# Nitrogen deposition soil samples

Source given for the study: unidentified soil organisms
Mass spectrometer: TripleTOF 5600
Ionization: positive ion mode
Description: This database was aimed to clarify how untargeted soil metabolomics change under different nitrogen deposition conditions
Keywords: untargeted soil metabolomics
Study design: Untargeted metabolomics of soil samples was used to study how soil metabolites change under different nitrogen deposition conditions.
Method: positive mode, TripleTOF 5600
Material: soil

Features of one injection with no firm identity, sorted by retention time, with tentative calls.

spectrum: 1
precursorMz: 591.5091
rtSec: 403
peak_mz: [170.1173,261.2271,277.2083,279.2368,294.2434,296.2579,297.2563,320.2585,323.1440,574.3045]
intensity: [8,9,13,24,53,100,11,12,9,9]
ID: Ion formula probably C36H67N2O4+. Another ion of the same compound would help confirm this.
Peaks: 170.1173: C9H16NO2+; 294.2434: C18H32NO2+; 296.2579: C18H34NO2+; 297.2563: C22H33+; 320.2585: C20H34NO2+

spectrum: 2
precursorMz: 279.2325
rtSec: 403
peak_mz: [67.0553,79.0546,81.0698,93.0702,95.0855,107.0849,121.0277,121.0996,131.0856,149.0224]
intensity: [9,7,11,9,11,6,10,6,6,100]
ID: The ion is C18H31O2+. Much of the strong signal is not assigned to this ion.

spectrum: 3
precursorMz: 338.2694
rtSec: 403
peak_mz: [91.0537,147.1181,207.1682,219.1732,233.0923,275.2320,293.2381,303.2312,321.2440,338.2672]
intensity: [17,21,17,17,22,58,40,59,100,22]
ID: The ion is C20H36NO3+. This scan alone may not settle the call.
Peaks: 91.0537: C7H7+; 147.1181: C11H15+; 219.1732: C15H23O+; 303.2312: C20H31O2+ (H2O + NH3 lost); 321.2440: C20H33O3+ (NH3 lost); 338.2672: C20H36NO3+ (precursor)
Chance of each structure for C20H32O3 [M+NH4]+: CC1=CC(=O)CC2C1(C)CCC(C)C2(C)CCC(C)CC(=O)O 0.11; not listed 0.89

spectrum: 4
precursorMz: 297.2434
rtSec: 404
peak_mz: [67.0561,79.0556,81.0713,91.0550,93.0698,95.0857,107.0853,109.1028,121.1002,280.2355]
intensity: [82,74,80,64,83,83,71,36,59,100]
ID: The ion is C18H33O3+.

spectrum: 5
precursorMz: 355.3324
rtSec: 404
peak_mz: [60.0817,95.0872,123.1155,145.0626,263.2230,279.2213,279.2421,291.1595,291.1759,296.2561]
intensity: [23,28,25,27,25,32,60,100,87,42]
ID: Ion formula probably C21H43N2O2+. This scan alone may not settle the call. Much of the strong signal is not assigned to this ion.

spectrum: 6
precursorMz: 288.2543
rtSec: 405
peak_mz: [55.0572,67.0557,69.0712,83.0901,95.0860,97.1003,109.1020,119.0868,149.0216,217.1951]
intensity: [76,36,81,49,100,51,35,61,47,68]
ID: Ion formula probably C16H34NO3+.
Peaks: 69.0712: C5H9+; 95.0860: C7H11+; 97.1003: C7H13+; 109.1020: C8H13+; 119.0868: C9H11+; 217.1951: C16H25+ (H9NO3 lost)

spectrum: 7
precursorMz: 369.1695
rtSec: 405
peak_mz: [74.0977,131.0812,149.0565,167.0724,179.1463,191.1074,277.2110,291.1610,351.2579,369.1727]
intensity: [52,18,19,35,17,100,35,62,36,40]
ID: Ion formula probably C22H25O5+. Much of the strong signal is not assigned to this ion.

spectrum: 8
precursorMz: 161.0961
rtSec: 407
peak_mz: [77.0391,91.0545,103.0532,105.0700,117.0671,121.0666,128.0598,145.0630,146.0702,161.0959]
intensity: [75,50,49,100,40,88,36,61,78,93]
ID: The ion is C11H13O+. This scan alone may not settle the call.

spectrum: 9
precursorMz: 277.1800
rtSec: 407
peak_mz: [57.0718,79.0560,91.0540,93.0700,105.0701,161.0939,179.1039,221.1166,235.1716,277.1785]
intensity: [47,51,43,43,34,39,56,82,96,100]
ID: The ion is C17H25O3+.

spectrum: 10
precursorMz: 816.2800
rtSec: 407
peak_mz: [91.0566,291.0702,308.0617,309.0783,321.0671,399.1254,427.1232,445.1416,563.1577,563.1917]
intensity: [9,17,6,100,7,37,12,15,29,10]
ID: Ion formula probably C50H42NO10+.
Peaks: 291.0702: C11H15O9+; 308.0617: C10H14NO10+; 445.1416: C30H21O4+; 563.1577: C33H25NO8+•; 563.1917: C31H31O10+

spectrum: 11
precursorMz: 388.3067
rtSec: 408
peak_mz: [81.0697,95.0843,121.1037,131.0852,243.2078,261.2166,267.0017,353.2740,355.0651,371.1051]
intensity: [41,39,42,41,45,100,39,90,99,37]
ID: Ion formula probably C21H42NO5+. Much of the strong signal is not assigned to this ion.

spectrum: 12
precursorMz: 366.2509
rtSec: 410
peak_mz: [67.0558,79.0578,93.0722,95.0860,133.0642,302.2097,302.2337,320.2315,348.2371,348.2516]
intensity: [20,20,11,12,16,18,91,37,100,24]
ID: Neutral losses: CH2O2 + H2O to 302.2337. Low-mass fragments fit 95.0860 C7H11+.

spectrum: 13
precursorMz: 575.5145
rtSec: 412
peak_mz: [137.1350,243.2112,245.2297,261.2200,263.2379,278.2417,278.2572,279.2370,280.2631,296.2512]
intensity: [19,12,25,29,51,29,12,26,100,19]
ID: Tentative formulas, best first: C36H67N2O3+, score 0.30.

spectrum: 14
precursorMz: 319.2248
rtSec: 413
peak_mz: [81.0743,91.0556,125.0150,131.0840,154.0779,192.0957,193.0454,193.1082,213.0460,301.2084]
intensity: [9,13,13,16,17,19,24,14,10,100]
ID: The ion is C18H32NaO3+. Another ion of the same compound would help confirm this.

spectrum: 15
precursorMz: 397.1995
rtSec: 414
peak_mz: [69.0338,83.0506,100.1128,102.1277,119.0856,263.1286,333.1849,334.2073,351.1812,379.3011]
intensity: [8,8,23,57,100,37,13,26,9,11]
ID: Likely formula C24H28O5 ([M+H]+, ion C24H29O5+). This scan alone may not settle the call.
Peaks: 69.0338: C4H5O+; 119.0856: C9H11+; 263.1286: C15H19O4+; 333.1849: C23H25O2+ (CH2O2 + H2O lost)
Chance of each structure for C24H30O6 [M+H-H2O]+: Dimethyldibenzylidene sorbitol, Cc1ccc(C2OC3COC(c4ccc(C)c(C)c4)OC3C(C(O)CO)O2)cc1C 0.17; Cc1ccc(C)c(C2OC3COC(c4cc(C)ccc4C)OC3C(C(O)CO)O2)c1 0.04; not listed 0.79
